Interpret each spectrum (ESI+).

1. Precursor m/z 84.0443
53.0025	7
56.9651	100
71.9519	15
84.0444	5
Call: Composition C4H6NO+; not identified further. Another ion of the same compound would help confirm this. Much of the strong signal is not assigned to this ion. tR 0.7 min.

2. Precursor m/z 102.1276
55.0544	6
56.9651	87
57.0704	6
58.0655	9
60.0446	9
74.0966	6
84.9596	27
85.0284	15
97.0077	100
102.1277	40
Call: Tentative composition C6H16N+. Much of the strong signal is not assigned to this ion. tR 0.7 min.

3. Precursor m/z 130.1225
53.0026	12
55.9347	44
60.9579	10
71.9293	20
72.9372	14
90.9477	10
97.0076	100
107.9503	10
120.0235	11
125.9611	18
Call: Tentative composition C7H16NO+. The call may need more than this one scan. Much of the strong signal is not assigned to this ion. tR 0.7 min.

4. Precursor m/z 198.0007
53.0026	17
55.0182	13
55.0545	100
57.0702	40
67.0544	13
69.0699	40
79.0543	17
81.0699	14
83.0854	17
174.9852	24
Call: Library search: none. No confident formula. tR 0.7 min.

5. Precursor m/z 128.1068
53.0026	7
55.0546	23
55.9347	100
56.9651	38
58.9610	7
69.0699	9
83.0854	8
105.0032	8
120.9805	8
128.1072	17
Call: Composition C7H14NO+; not identified further. Much of the strong signal is not assigned to this ion. tR 0.8 min.

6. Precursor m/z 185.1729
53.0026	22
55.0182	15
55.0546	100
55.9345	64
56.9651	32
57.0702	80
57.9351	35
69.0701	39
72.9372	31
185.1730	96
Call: Composition C11H22NO+; not identified further. What was isolated is the M+1 isotope of that ion. Estimated probability 0.93. tR 0.7 min.

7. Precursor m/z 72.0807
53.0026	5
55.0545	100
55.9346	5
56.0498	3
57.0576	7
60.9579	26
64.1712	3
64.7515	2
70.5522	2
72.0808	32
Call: Composition C4H10N+; not identified further. Estimated probability 1.00. tR 0.7 min.
Peak assignments: m/z 72.0808 C4H10N+ precursor; m/z 55.0545 C4H7+ loss of NH3

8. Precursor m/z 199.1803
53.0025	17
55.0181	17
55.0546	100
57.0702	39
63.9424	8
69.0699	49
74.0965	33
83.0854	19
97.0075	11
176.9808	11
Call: Ion C11H23N2O+, likely [M+H]+ of C11H22N2O; structure open. Estimated probability 0.85. tR 0.7 min.
Peak assignments: m/z 83.0854 C6H11+; m/z 74.0965 C4H12N+; m/z 69.0699 C5H9+; m/z 57.0702 C4H9+; m/z 55.0546 C4H7+; m/z 55.0181 C3H3O+; m/z 53.0025 C3HO+

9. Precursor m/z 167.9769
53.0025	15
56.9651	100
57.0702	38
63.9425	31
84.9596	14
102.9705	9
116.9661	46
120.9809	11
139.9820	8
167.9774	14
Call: Reads as inorganic or metal-containing ion. Estimated probability 0.80. tR 0.7 min.

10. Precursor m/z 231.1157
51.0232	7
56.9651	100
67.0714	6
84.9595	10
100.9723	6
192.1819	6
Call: Reads as inorganic or metal-containing ion. A better scan would help confirm this. Estimated probability 0.78. tR 0.7 min.

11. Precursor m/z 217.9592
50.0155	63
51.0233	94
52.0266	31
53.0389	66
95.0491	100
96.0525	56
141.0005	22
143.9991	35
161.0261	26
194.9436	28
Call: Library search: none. No confident formula. tR 0.7 min.

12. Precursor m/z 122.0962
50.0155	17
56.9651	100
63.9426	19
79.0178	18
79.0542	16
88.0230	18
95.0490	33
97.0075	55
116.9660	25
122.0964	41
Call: Tentative composition C8H12N+. A better scan would help confirm this. Much of the strong signal is not assigned to this ion. tR 0.7 min.

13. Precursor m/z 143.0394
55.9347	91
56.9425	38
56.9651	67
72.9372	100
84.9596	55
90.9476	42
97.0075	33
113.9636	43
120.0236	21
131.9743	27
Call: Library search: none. No confident formula. tR 0.6 min.

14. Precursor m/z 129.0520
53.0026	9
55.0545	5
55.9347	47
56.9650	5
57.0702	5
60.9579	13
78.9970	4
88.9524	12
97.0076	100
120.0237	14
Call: Tentative composition C4H10NaO3+. Much of the strong signal is not assigned to this ion. tR 0.8 min.

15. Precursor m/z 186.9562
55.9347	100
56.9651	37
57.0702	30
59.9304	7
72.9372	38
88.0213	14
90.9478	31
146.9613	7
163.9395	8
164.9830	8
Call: Reads as inorganic or metal-containing ion. Estimated probability 0.80. tR 0.7 min.

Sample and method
Source: Homo sapiens
Instrument: Q Exactive
Material: plasma
Clinical group: first episode psychosis
Title: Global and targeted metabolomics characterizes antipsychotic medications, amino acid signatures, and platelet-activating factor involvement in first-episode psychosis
